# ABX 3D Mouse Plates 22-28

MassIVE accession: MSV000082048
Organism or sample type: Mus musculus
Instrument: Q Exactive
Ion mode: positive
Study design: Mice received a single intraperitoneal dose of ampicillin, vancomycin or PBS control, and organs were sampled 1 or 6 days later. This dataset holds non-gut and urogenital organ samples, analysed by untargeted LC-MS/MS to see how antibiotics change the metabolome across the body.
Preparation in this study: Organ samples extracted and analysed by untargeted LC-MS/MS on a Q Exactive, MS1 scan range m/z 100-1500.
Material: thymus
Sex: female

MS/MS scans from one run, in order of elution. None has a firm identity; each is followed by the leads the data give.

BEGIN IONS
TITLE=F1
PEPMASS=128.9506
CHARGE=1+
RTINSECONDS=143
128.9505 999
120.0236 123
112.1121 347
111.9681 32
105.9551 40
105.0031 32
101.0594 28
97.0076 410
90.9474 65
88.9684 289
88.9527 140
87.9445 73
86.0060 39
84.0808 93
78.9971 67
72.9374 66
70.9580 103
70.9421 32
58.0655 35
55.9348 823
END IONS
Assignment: Reads as inorganic or metal-containing ion.

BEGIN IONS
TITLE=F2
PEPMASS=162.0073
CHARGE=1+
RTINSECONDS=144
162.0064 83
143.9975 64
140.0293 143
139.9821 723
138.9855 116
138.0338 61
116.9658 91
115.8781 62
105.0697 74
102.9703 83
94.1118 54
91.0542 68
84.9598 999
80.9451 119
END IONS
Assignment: Reads as inorganic or metal-containing ion.

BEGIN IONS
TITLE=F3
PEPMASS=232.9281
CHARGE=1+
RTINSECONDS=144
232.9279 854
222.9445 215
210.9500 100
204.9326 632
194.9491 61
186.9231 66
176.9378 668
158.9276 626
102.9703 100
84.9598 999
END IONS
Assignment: Reads as inorganic or metal-containing ion.

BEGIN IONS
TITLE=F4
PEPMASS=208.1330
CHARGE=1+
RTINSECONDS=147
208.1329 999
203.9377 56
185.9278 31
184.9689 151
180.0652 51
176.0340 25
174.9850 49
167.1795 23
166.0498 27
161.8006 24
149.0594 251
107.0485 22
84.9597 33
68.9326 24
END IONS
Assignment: Precursor loses C3H9N to 149.0594. Ion formula probably C12H18NO2+.

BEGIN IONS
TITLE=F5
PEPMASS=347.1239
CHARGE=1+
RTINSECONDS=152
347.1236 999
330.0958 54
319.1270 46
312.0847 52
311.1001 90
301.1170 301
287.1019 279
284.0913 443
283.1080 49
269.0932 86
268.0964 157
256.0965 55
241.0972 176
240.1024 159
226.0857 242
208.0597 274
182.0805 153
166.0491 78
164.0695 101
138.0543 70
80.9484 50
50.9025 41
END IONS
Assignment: Precursor loses CH2O2 + H2O to 283.1080. C17H19N2O6+; most likely C17H18N2O6 as [M+H]+. No structure assigned.

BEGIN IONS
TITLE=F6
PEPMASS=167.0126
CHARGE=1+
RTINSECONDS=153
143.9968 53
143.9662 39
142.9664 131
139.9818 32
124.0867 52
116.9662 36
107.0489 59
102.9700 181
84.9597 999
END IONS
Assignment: Likely calcium adduct ion: CaC5H7N2O2+.

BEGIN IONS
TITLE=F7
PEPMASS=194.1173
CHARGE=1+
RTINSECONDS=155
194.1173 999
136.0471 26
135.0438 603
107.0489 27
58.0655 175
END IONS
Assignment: Precursor loses C3H9N to 135.0438. [M]+ of C11H16NO2; best candidate, uncertain: (4-carboxyphenyl)methyl-trimethylazanium, C[N+](C)(C)Cc1ccc(C(=O)O)cc1.
Structure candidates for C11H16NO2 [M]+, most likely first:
  (4-carboxyphenyl)methyl-trimethylazanium, C[N+](C)(C)Cc1ccc(C(=O)O)cc1, p=0.58
  (3-carboxyphenyl)methyl-trimethylazanium, C[N+](C)(C)Cc1cccc(C(=O)O)c1, p=0.06
  not listed, p=0.36

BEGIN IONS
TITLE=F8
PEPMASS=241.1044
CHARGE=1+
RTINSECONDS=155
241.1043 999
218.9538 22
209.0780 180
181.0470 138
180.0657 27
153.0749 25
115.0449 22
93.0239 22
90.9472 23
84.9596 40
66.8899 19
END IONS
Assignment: Precursor loses CH4O to 209.0780. Ion formula probably C10H18NaO5+. This scan alone may not settle the call.
